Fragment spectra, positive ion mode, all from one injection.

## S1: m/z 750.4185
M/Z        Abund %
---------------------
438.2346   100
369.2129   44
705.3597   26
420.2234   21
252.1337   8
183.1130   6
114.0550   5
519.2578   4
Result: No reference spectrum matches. Formula candidates: C41H61NNaO10+ (score 0.12, explains 92%). Losses from the precursor: C2H7N to 705.3597. Observed at 561 s.

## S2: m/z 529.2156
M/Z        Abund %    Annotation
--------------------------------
366.1889   100        C17H29NNaO6+
529.2160   54         precursor
186.0164   25         C8H5NNaO3+
287.0639   21         C12H12N2NaO5+
265.1404   19
217.8250   17
303.3272   5
Result: [M+Na]+ of C25H34N2O9; a weak lead is Antimycin A4a, CCCCC1C(=O)OC(C)C(NC(=O)c2cccc(NC=O)c2O)C(=O)OC(C)C1OC(=O)C(C)C or something close to it. Class: Benzene and substituted derivatives. Estimated probability 0.52. Observed at 560 s.
Structure candidates for C25H34N2O9 [M+Na]+, most likely first: Antimycin A4a, CCCCC1C(=O)OC(C)C(NC(=O)c2cccc(NC=O)c2O)C(=O)OC(C)C1OC(=O)C(C)C (0.18); Antimycin A4, CCCCC1C(=O)OC(C)C(NC(=O)c2cccc(NC=O)c2O)C(=O)OC(C)C1OC(=O)CCC (0.18); CCCCC1C(=O)OC(C)C(NC(=O)c2cccc(NC=O)c2O)C(=O)OCC1OC(=O)CC(C)C (0.03); not listed (0.61)

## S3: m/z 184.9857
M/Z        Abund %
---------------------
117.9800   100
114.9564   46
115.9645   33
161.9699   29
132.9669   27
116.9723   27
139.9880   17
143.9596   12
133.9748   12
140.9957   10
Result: Likely inorganic or metal-containing ion. Estimated probability 0.80. Observed at 592 s.

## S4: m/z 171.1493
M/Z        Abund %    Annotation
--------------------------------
171.1493   100        precursor
89.0714    66         C3H9N2O+ loss of C6H10
72.0450    33         C3H6NO+ loss of C6H13N
148.9774   14
83.0861    8          C6H11+ loss of C3H8N2O
130.9668   6
126.9556   4
144.9660   3
100.1124   3          C6H14N+ loss of C3H5NO
142.1468   3
Result: [M+H]+ of C9H18N2O; best candidate, uncertain: 3-Cyclohexyl-1,1-dimethylurea, CN(C)C(=O)NC1CCCCC1. A better scan would help confirm this. Estimated probability 0.55. Observed at 562 s.
Structure candidates for C9H18N2O [M+H]+, most likely first: 3-Cyclohexyl-1,1-dimethylurea, CN(C)C(=O)NC1CCCCC1 (0.55); not listed (0.45)

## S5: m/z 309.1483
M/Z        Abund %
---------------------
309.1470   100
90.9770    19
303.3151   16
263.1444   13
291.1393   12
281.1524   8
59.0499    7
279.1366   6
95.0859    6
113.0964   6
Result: Ion formula probably C20H21O3+. Observed at 567 s.

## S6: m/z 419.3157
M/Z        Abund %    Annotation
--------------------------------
71.0862    100        C5H11+
85.1017    63         C6H13+
149.0231   58         C8H5O3+
57.0706    30         C4H9+
127.1482   12         C9H19+
221.0896   11
74.0968    9
373.2812   9
359.2000   6
94.0497    6
Result: Likely formula C26H42O4 ([M+H]+, ion C26H43O4+). Estimated probability 0.94. Observed at 593 s.
Structure candidates for C26H42O4 [M+H]+, most likely first: Diisononyl phthalate, CC(C)CCCCCCOC(=O)c1ccccc1C(=O)OCCCCCCC(C)C (0.30); Bis(3,5,5-trimethylhexyl) phthalate, CC(CCOC(=O)c1ccccc1C(=O)OCCC(C)CC(C)(C)C)CC(C)(C)C (0.05); bis(2,4-dimethylheptyl) benzene-1,2-dicarboxylate, CCCC(C)CC(C)COC(=O)c1ccccc1C(=O)OCC(C)CC(C)CCC (0.03); not listed (0.62)

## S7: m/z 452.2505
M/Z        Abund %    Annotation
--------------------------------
434.2402   100        C21H32N5O5+ loss of H2O
252.1342   99         C12H18N3O3+
452.2515   71         precursor
270.1457   25         C12H20N3O4+
280.1294   24         C13H18N3O4+
74.0970    17         C4H12N+
367.1977   14         C17H27N4O5+ loss of C4H7NO
351.1665   12         C16H23N4O5+
234.1242   9          C12H16N3O2+
296.1613   8          C14H22N3O4+
Result: Ion formula probably C21H34N5O6+. Estimated probability 0.81. Observed at 572 s.

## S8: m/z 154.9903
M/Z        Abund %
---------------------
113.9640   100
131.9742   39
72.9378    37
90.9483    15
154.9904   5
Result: Likely inorganic or metal-containing ion. Estimated probability 0.80. Observed at 569 s.

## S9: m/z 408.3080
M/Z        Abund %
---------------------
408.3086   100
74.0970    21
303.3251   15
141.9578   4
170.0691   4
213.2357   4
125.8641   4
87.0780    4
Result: Composition C22H43NNaO4+; not identified further. Another ion of the same compound would help confirm this. Observed at 565 s.

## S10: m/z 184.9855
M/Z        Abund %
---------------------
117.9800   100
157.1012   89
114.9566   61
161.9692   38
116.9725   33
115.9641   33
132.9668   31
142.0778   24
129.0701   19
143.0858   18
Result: Likely inorganic or metal-containing ion. Estimated probability 0.65. Observed at 565 s.

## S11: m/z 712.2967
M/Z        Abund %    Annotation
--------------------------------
393.1207   100        C22H19NO6+•
273.0635   36         C14H11NO5+•
272.0556   27         C14H10NO5+
151.0756   25         C9H11O2+
395.1369   23         C22H21NO6+•
365.0875   23         C17H17O9+
375.1100   18         C22H17NO5+•
663.2681   13         C36H41NO11+•
123.0804   12         C8H11O+
394.1264   11
Result: [M+H]+ of C37H45NO13; a weak lead is Rifamycin R, COC1C=COC2(C)Oc3c(C)c(O)c4c(c3C2=O)C(=O)C=C(NC(=O)C(CO)=CC=CC(C)C(O)C(C)C(O)C(C)C(OC(C)=O)C1C)C4=O or something close to it. Estimated probability 0.52. Observed at 585 s.

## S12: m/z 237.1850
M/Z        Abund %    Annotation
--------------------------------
237.1849   100        precursor
181.1226   65         C11H17O2+ loss of C4H8
83.0862    28         C6H11+
121.1016   15         C9H13+
123.1172   15         C9H15+
85.0289    14         C4H5O2+
57.0706    10         C4H9+
219.1747   10         C15H23O+ loss of H2O
213.9235   9
125.0600   8          C7H9O2+
Result: Likely formula C15H24O2 ([M+H]+, ion C15H25O2+). Estimated probability 0.73. Observed at 593 s.

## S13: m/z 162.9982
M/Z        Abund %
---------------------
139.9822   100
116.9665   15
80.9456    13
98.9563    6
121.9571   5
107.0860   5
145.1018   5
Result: Likely inorganic or metal-containing ion. Estimated probability 0.80. Observed at 559 s.

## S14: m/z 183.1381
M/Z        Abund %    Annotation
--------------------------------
81.0704    100        C6H9+
95.0861    92         C7H11+ loss of C4H8O2
113.9640   82
137.1326   65         C10H17+ loss of CH2O2
183.1383   50         precursor
141.9587   35
118.9676   29
69.0706    29         C5H9+
159.9690   27
131.9738   25
Result: Likely formula C11H18O2 ([M+H]+, ion C11H19O2+). Estimated probability 0.80. Observed at 567 s.

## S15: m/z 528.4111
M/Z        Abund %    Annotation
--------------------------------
89.0603    100        C4H9O2+
133.0862   83         C6H13O3+
177.1124   39         C8H17O4+
229.2162   22         C14H29O2+
85.1018    19         C6H13+
511.3837   16         C26H55O9+ loss of NH3
185.1906   15         C12H25O+
71.0862    14         C5H11+
57.0705    11         C4H9+
371.2279   10         C16H35O9+
Result: [M+NH4]+ of C26H54O9; probably CCCCCCCCCCOCCOCCOCCOCCOCCOCCOCCOCCO or a near isomer. Class: Organooxygen compounds. Estimated probability 0.71. Observed at 594 s.
Structure candidates for C26H54O9 [M+NH4]+, most likely first: CCCCCCCCCCOCCOCCOCCOCCOCCOCCOCCOCCO (0.71); not listed (0.29)

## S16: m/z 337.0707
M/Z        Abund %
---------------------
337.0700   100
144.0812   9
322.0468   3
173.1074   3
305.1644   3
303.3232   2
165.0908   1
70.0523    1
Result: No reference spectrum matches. No confident formula. Low-mass fragments fit 173.1074 C11H13N2+, 144.0812 C10H10N+. Observed at 582 s.

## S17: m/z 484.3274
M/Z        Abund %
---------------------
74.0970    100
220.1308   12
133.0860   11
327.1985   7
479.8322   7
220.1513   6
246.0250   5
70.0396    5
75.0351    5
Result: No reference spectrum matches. No confident formula. Low-mass fragments fit 133.0860 C6H13O3+, 70.0396 C2H4N3+. Observed at 588 s.

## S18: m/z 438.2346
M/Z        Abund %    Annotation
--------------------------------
252.1342   100        C12H18N3O3+
420.2238   91         C20H30N5O5+ loss of H2O
438.2346   62         precursor
280.1291   29         C13H18N3O4+
270.1448   24         C12H20N3O4+
351.1663   15         C16H23N4O5+ loss of C4H9NO
353.1817   14         C16H25N4O5+ loss of C4H7NO
234.1237   10         C12H16N3O2+
282.1446   7          C13H20N3O4+
349.1871   6          C17H25N4O4+ loss of C3H7NO2
Result: Likely formula C20H31N5O6 ([M+H]+, ion C20H32N5O6+). Estimated probability 0.75. Observed at 560 s.
Structure candidates for C20H31N5O6 [M+H]+, most likely first: CC1NC(=O)C(C)N(C)C(=O)C2CCCN2C(=O)C(N)COC(=O)C2CCCN2C1=O (0.23); not listed (0.77)

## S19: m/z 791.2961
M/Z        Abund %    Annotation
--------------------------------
232.9768   100        C9H7Cl2O3+
125.0599   40         C7H9O2+
393.0502   37         C16H19Cl2O7+
381.2430   11         C25H33O3+
109.0652   8          C7H9O+
147.1168   8          C11H15+
143.0703   7          C7H11O3+
163.1112   7          C11H15O+
165.1274   7          C11H17O+
115.0759   6          C6H11O2+
Result: Ion formula probably C41H53Cl2O11+. Another ion of the same compound would help confirm this. Estimated probability 0.75. Observed at 589 s.

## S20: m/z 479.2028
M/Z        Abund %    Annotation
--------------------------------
265.0819   100        C12H13N2O5+
237.0870   67         C11H13N2O4+
74.0970    13         C4H12N+
164.0344   11         C8H6NO3+
237.0624   7
303.3424   5
314.3542   5
Result: [M+H]+ of C23H30N2O9; a weak lead is Antimycin A6a, CCC1C(=O)OC(C)C(NC(=O)c2cccc(NC=O)c2O)C(=O)OC(C)C1OC(=O)C(C)C or something close to it. Class: Benzene and substituted derivatives. Estimated probability 0.52. Observed at 586 s.
Structure candidates for C23H30N2O9 [M+H]+, most likely first: Antimycin A6a, CCC1C(=O)OC(C)C(NC(=O)c2cccc(NC=O)c2O)C(=O)OC(C)C1OC(=O)C(C)C (0.18); CCCC(=O)OC1C(C)OC(=O)C(NC(=O)c2cccc(NC=O)c2O)C(C)OC(=O)C1CC (0.10); CC(C)CC(=O)OC1C(C)OC(=O)C(NC(=O)c2cccc(NC=O)c2O)C(C)OC(=O)C1C (0.04); CCC1C(=O)OC(C)C(NC(=O)c2cccc(NC=O)c2O)C(=O)OC(C)C1CCCC(=O)O (0.04); CCCCC1C(=O)OC(C)C(NC(=O)c2cccc(NC=O)c2O)C(=O)OC(C)C1OC(C)=O (0.03); not listed (0.61)

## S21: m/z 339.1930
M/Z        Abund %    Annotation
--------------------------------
321.1823   100        C20H26NaO2+ loss of H2O
339.1940   17         precursor
Result: [M+Na]+ of C20H28O3; best candidate, uncertain: CC(C)(O)c1ccc2c(c1)CCC1C(C)(C(=O)O)CCCC21C. Class: Prenol lipids. Estimated probability 0.61. Observed at 580 s.
Structure candidates for C20H28O3 [M+Na]+, most likely first: CC(C)(O)c1ccc2c(c1)CCC1C(C)(C(=O)O)CCCC21C (0.61); not listed (0.39)

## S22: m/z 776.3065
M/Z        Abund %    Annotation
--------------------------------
105.0339   100        C7H5O+
122.0602   85         C7H8NO+
240.1019   69         C15H14NO2+
286.1075   68         C16H16NO4+
309.1483   64         C20H21O3+
291.1379   46         C20H19O2+
263.1429   45         C19H19O+
159.0806   31         C11H11O+
327.1587   30         C20H23O4+
281.1529   25         C19H21O2+
Result: Ion formula probably C45H46NO11+. Estimated probability 0.74. Observed at 566 s.
Structure candidates, most likely first: CC(=O)OC1C2=C(C)C(OC(=O)C(O)C(NC(=O)c3ccccc3)c3ccccc3)CC(O)(C(OC(=O)c3ccccc3)c3ccccc3C1OC(C)=O)C2(C)C as [M+H]+ (0.14); C=C1C2=CC(=O)C3(C)C(O)CC4OCC4(OC(C)=O)C3C(OC(=O)c3ccccc3)C(O)(CC1OC(=O)C(O)C(NC(=O)c1ccccc1)c1ccccc1)C2(C)C as [M+H-H2O]+ (0.07); not listed (0.79)

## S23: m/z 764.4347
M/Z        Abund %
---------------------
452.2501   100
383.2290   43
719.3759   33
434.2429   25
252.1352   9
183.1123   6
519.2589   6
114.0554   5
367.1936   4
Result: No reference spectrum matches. No confident formula. Losses from the precursor: C2H7N to 719.3759. Low-mass fragments fit 114.0554 C5H8NO2+. Observed at 572 s.

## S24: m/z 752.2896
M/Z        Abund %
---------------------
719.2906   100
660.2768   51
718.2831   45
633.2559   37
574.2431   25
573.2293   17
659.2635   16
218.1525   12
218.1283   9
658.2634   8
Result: Composition C37H47NNaO14+; not identified further. A better scan would help confirm this. Observed at 586 s.

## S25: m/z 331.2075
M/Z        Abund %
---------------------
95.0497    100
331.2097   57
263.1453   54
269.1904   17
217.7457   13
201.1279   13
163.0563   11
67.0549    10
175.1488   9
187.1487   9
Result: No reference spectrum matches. No confident formula. Losses from the precursor: C5H8 to 263.1453. Low-mass fragments fit 95.0497 C6H7O+. Observed at 559 s.

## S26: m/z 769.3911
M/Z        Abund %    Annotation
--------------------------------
151.0755   100        C9H11O2+
604.2546   75
394.1284   69         C22H20NO6+
586.2436   65
179.1067   61         C11H15O2+
664.2751   54
74.0970    50         C4H12N+
153.0912   39         C9H13O2+
480.1658   36         C26H26NO8+
272.0555   33         C14H10NO5+
Result: [M+H]+ of C41H56N2O12; a weak lead is CCCNCc1c2c(O)c3c(O)c(C)c4c(c3c1O)C(=O)C(C)(OC=CC(OC)C(C)C(OC(C)=O)C(C)C(O)C(C)C(O)C(C)C=CC=C(C)C(=O)N2)O4 or something close to it. A better scan would help confirm this. Estimated probability 0.51. Observed at 598 s.
Structure candidates for C41H56N2O12 [M+H]+, most likely first: CCN(CC)C(=O)COc1cc2c(O)c3c(O)c(C)c4c(c13)C(=O)C(C)(OC=CC(OC)C(C)C(O)C(C)C(O)C(C)C(O)C(C)C=CC=C(C)C(=O)N2)O4 (0.21); CCCNCc1c2c(O)c3c(O)c(C)c4c(c3c1O)C(=O)C(C)(OC=CC(OC)C(C)C(OC(C)=O)C(C)C(O)C(C)C(O)C(C)C=CC=C(C)C(=O)N2)O4 (0.05); not listed (0.74)

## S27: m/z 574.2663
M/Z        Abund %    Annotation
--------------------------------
249.0659   100        C15H9N2O2+
346.1185   70         C20H16N3O3+
266.0924   50         C15H12N3O2+
211.1440   20         C11H19N2O2+
336.1359   11         C21H20O4+•
309.1809   10         C16H25N2O4+
291.1703   8          C16H23N2O3+
70.0658    7          C4H8N+
74.0969    6          C4H12N+
249.0958   4
Result: Ion formula probably C31H36N5O6+. Estimated probability 0.50. Observed at 564 s.

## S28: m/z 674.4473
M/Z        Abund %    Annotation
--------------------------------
447.3105   100
407.2786   100        C24H39O5+
265.1796   69         C16H25O3+
125.0963   39         C8H13O+
389.2693   36
603.3873   34
425.2901   29         C24H41O6+
429.3013   18
305.2108   15         C19H29O3+
585.3769   12
Result: Composition C35H64NO11+; not identified further. Class: Fatty Acyls. Estimated probability 1.00. Observed at 580 s.

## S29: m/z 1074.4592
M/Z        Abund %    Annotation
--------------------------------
393.0497   100        C16H19Cl2O7+
232.9766   43         C9H7Cl2O3+
125.0597   31         C7H9O2+
199.1479   21         C15H19+
257.1887   16
231.1227   16         C11H19O5+
165.1269   14         C11H17O+
147.1167   14         C11H15+
239.1783   13
83.0498    11         C5H7O+
Result: [M+NH4]+ of C52H74Cl2O18; a weak lead is CCc1c(Cl)c(O)c(Cl)c(O)c1C(=O)OC1C(C)OC(OCC2=CC=CCC(O)C(C)=CC(CC)C(OC3OC(C)(C)C(O)C(OC(=O)C(C)C)C3O)C(C)=CC(C)=CCC(C(C)O)OC2=O)C(OC)C1O or something close to it. Estimated probability 0.53. Observed at 590 s.

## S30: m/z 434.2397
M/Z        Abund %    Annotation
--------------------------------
434.2397   100        precursor
252.1343   99         C12H18N3O3+
280.1292   48         C13H18N3O4+
351.1670   16         C16H23N4O5+ loss of C5H9N
84.0811    11         C5H10N+
234.1238   8          C12H16N3O2+
278.1501   7          C14H20N3O3+
121.0651   4          C8H9O+
Result: Ion formula probably C21H32N5O5+. Another ion of the same compound would help confirm this. Estimated probability 0.79. Observed at 574 s.

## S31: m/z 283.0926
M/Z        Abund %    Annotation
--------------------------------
164.0342   100        C8H6NO3+
102.0553   17         C4H8NO2+
136.0394   12         C7H6NO2+
237.0869   11         C11H13N2O4+ loss of CH2O2
120.0659   9          C4H10NO3+
265.0814   9          C12H13N2O5+ loss of H2O
283.0908   8          precursor
182.0448   7          C8H8NO4+
Result: [M+H]+ of C12H14N2O6; a weak lead is N-(3-formamido-2-hydroxybenzoyl)-l-threonine, CC(O)C(NC(=O)c1cccc(NC=O)c1O)C(=O)O or something close to it. Estimated probability 0.51. Observed at 595 s.
Structure candidates for C12H14N2O6 [M+H]+, most likely first: N-(3-formamido-2-hydroxybenzoyl)-l-threonine, CC(O)C(NC(=O)c1cccc(NC=O)c1O)C(=O)O (0.29); COC(=O)C(CO)NC(=O)c1cccc(NC=O)c1O (0.11); CC(OC(=O)c1cccc(NC=O)c1O)C(N)C(=O)O (in silico) (0.04); not listed (0.56)

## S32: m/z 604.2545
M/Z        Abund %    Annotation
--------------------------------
151.0754   100        C9H11O2+
179.1068   49         C11H15O2+
123.0807   38         C8H11O+
107.0859   33         C8H11+
95.0860    26         C7H11+
135.0806   25         C9H11O+
153.0910   22         C9H13O2+
111.0808   20         C7H11O+
137.0962   20         C9H13O+
109.1016   15         C8H13+
Result: Ion formula probably C34H38NO9+. Estimated probability 0.59. Observed at 599 s.
Structure candidates for C34H41NO11 [M+H-2H2O]+, most likely first: Demethyl-desacetyl-rifamycin S, CC1=CC=CC(C)C(O)C(C)C(O)C(C)C(O)C(C)C(O)C=COC2(C)Oc3c(C)c(O)c4c(c3C2=O)C(=O)C=C(NC1=O)C4=O (0.10); not listed (0.90)

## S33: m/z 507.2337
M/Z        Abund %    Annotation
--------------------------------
164.0342   100        C8H6NO3+
155.1068   86         C9H15O2+
247.0712   61         C12H11N2O4+
265.0818   23         C12H13N2O5+
219.0766   19         C11H11N2O3+
243.1595   14         C13H23O4+
217.1791   13         C12H25O3+
182.0442   9          C8H8NO4+
303.3317   5
Result: Likely formula C25H34N2O9 ([M+H]+, ion C25H35N2O9+). Estimated probability 0.90. Observed at 560 s.
Structure candidates for C25H34N2O9 [M+H]+, most likely first: Antimycin A4a, CCCCC1C(=O)OC(C)C(NC(=O)c2cccc(NC=O)c2O)C(=O)OC(C)C1OC(=O)C(C)C (0.12); Antimycin A4, CCCCC1C(=O)OC(C)C(NC(=O)c2cccc(NC=O)c2O)C(=O)OC(C)C1OC(=O)CCC (0.11); not listed (0.77)

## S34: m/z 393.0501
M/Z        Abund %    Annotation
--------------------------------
232.9766   100        C9H7Cl2O3+
365.1382   96
125.0599   28         C7H9O2+
69.0341    10         C4H5O+
143.0704   7          C7H11O3+
393.0504   6          precursor
115.0755   6          C6H11O2+
361.1070   5
101.0601   5          C5H9O2+
250.9870   4          C9H9Cl2O4+
Result: Likely formula C16H18Cl2O7 ([M+H]+, ion C16H19Cl2O7+). Estimated probability 0.82. Observed at 589 s.
Structure candidates for C16H20Cl2O8 [M+H-H2O]+, most likely first: CCc1c(Cl)c(O)c(Cl)c(O)c1C(=O)OC1C(C)OC(O)C(OC)C1O (0.09); CCc1c(Cl)c(O)c(Cl)c(O)c1C(=O)OC1C(O)C(C)OC(O)C1OC (0.05); not listed (0.86)

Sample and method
Acquired on: Q Exactive HF
Preparation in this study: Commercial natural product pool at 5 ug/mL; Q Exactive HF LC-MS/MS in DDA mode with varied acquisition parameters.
Dose: 5 ug/mL
Method: DDA, NCE 20
Material: commercial natural products pool
Title: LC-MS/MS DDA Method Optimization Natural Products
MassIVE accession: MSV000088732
